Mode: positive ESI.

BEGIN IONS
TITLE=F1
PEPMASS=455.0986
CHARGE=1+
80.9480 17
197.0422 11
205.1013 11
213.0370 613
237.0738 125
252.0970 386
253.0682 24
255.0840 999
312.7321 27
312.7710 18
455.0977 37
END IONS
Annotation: No confident match or formula. Retention time: 7.9 min.

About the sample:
Source given for the study: Ocean Environmental Samples
Instrument: Q Exactive
Method: Q Exactive
Project: 220420 EcoHABMBARI0421 EnvMetabOrbi
Tags: Ocean
Accession: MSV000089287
